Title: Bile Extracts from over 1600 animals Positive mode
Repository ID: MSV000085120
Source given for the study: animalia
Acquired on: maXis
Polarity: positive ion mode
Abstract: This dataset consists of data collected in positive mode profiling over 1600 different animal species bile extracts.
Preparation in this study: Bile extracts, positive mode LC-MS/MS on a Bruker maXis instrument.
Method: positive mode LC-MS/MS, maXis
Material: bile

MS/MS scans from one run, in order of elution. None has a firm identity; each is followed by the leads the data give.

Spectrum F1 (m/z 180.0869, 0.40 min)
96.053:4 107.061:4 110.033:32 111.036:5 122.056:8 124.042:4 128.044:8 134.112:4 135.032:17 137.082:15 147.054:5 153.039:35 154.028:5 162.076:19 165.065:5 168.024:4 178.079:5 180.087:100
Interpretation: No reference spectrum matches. No formula scored well. Precursor loses H2O to 162.076, HNCO to 137.082. Fragments with one fitting formula: 110.033 C4H4N3O+.

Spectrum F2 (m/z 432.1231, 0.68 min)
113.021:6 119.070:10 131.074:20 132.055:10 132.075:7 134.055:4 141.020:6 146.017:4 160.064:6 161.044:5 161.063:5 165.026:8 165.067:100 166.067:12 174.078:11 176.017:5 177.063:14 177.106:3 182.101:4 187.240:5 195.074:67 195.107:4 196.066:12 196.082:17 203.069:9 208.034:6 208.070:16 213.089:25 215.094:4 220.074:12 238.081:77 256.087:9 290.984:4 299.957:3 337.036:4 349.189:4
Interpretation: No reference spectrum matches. Candidate ion formulas, none certain: C20H22N3O6S+ (score 0.13, explains 97%). Fragments with one fitting formula: 119.070 C5H11O3+.

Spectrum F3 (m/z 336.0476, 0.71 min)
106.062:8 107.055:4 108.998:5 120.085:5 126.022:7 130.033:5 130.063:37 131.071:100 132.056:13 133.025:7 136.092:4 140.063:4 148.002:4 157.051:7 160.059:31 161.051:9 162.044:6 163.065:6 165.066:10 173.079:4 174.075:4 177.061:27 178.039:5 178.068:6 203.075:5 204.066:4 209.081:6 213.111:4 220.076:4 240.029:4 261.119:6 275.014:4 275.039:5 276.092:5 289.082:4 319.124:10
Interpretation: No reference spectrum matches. Candidate ion formulas, none certain: C10H14N3O8S+ (score 0.18, explains 89%).

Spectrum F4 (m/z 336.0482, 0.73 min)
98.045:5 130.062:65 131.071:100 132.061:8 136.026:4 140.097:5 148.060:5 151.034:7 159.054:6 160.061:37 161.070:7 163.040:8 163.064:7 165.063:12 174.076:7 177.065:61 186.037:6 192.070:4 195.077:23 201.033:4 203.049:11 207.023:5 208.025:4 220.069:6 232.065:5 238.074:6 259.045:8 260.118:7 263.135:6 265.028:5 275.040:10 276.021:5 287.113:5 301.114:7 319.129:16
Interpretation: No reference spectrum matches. Candidate ion formulas, none certain: C10H14N3O8S+ (score 0.25, explains 89%).

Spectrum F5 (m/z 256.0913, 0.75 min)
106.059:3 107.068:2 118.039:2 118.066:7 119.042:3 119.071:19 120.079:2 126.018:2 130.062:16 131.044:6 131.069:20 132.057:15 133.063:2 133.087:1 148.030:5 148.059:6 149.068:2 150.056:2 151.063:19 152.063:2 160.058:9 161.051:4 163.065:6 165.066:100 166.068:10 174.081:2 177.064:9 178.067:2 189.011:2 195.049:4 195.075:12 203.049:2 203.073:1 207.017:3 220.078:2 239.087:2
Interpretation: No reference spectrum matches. Candidate ion formulas, none certain: C10H14N3O5+ (score 0.49, explains 69%).

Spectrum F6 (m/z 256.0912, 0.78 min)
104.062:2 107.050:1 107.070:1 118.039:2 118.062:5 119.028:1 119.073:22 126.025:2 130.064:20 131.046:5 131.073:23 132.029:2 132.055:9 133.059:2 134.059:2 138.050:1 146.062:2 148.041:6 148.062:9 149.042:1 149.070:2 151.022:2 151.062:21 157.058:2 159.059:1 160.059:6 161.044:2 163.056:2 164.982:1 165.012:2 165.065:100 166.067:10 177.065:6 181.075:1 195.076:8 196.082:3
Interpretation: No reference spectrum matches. Candidate ion formulas, none certain: C10H14N3O5+ (score 0.41, explains 81%).

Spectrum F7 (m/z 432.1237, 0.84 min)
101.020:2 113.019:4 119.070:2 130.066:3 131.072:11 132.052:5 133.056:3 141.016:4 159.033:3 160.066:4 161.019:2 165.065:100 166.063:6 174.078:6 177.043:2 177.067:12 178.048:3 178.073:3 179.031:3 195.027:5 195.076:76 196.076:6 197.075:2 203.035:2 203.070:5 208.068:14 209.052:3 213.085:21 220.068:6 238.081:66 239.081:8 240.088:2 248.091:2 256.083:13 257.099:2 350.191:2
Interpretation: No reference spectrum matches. Candidate ion formulas, none certain: C16H22N3O11+ (score 0.19, explains 94%).

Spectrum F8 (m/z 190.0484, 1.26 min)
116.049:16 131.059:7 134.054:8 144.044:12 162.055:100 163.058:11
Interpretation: Likely Kynurenic acid, O=C(O)c1cc(=O)c2ccccc2[nH]1 (C10H7NO3, [M+H]+). (p = 0.80).
Possible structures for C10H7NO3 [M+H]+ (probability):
- Kynurenic acid, O=C(O)c1cc(=O)c2ccccc2[nH]1, p=0.80
- 8-hydroxy-2-quinolinecarboxylic acid, O=C(O)c1ccc2cccc(O)c2n1, p=0.05
- other, p=0.15
Fragment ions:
- 162.055: C9H8NO2+ loss of CO
- 144.044: C9H6NO+ loss of CH2O2
- 116.049: C8H6N+ loss of C2H2O3

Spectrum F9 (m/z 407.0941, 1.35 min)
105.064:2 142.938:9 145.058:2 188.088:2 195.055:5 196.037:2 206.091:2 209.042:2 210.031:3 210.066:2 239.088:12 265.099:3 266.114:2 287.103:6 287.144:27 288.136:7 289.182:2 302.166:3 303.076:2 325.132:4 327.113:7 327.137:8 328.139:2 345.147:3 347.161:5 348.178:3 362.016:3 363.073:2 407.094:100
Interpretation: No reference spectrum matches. No formula scored well. Precursor loses SO3 to 327.137. Fragments with one fitting formula: 105.064 C3H9N2O2+.

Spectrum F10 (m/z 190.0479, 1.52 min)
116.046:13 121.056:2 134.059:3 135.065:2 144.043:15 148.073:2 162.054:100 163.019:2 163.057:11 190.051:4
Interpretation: Likely Kynurenic acid, O=C(O)c1cc(=O)c2ccccc2[nH]1 (C10H7NO3, [M+H]+). (p = 0.80).
Possible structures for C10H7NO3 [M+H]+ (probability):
- Kynurenic acid, O=C(O)c1cc(=O)c2ccccc2[nH]1, p=0.80
- 8-hydroxy-2-quinolinecarboxylic acid, O=C(O)c1ccc2cccc(O)c2n1, p=0.05
- other, p=0.15
Fragment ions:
- 190.051: C10H8NO3+ (precursor)
- 162.054: C9H8NO2+ loss of CO
- 144.043: C9H6NO+ loss of CH2O2

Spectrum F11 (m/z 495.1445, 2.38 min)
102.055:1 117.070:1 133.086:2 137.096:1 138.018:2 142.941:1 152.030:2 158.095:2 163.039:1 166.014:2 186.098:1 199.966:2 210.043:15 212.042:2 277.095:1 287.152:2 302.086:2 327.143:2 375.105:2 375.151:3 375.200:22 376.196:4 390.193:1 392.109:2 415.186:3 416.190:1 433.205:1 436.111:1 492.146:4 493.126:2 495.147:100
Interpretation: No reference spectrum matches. No formula scored well. Precursor loses SO3 to 415.186. Fragments with one fitting formula: 117.070 C9H9+, 102.055 C4H8NO2+.

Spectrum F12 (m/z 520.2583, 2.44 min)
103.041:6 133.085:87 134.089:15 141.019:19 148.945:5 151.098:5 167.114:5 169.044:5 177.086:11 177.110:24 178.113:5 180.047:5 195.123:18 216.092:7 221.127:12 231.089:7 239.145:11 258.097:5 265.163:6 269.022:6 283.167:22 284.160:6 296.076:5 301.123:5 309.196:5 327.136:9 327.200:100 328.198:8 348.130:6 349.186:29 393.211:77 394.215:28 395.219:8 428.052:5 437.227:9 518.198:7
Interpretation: Ion formula probably C27H38NO9+. A better scan would help confirm this. (p = 0.75).
Fragment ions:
- 393.211: C18H33O9+ loss of C9H5N
- 349.186: C16H29O8+ loss of C11H9NO
- 348.130: C14H22NO9+ loss of C13H16
- 328.198: C13H30NO8+ loss of C14H8O
- 327.200: C14H31O8+ loss of C13H7NO
- 296.076: C13H14NO7+
- 283.167: C19H23O2+
- 265.163: C12H25O6+
- 258.097: C11H16NO6+
- 195.123: C8H19O5+
- 151.098: C6H15O4+
- 141.019: C6H5O4+
- 133.085: C6H13O3+

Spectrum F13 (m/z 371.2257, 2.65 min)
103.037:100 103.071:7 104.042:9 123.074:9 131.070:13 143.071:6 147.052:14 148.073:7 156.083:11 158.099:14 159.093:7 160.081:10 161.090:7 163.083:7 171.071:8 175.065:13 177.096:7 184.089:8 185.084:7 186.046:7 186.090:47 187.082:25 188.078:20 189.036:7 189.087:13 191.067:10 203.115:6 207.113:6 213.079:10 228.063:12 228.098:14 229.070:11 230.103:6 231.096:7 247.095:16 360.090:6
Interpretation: Ion formula probably C16H35O9+. Another ion of the same compound would help confirm this. Much of the strong signal is not assigned to this ion.

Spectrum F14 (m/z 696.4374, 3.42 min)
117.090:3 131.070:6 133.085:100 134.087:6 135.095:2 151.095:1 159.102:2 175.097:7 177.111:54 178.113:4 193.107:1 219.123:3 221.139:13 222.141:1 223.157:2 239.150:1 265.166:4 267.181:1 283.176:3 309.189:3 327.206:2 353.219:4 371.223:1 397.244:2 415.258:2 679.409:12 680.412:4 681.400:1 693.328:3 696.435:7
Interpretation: [M+NH4]+ of C30H62O16; best candidate, uncertain: HO-PEG15-OH, OCCOCCOCCOCCOCCOCCOCCOCCOCCOCCOCCOCCOCCOCCOCCO. (p = 0.70).
Possible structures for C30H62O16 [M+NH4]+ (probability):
- HO-PEG15-OH, OCCOCCOCCOCCOCCOCCOCCOCCOCCOCCOCCOCCOCCOCCOCCO, p=0.70
- other, p=0.30
Fragment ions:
- 696.435: C30H66NO16+ (precursor)
- 679.409: C30H63O16+ loss of NH3
- 221.139: C10H21O5+
- 177.111: C8H17O4+
- 175.097: C8H15O4+
- 133.085: C6H13O3+
- 131.070: C6H11O3+

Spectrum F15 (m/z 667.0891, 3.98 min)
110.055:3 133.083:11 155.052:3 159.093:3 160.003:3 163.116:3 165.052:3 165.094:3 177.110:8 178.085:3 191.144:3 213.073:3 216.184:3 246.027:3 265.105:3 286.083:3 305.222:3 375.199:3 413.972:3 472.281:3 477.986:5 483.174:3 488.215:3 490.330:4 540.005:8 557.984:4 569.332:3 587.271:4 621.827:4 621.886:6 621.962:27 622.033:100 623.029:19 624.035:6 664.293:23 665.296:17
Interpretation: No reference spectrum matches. No formula scored well. Precursor loses C2H7N to 622.033.

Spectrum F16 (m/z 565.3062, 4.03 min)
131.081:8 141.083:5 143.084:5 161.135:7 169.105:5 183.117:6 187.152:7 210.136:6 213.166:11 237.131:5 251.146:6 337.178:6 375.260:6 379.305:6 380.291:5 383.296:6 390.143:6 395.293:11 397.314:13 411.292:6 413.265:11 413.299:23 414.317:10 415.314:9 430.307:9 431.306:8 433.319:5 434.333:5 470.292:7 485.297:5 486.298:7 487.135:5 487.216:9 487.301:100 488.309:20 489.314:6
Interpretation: The ion is C27H49O10S+. A better scan would help confirm this. Much of the strong signal is not assigned to this ion.
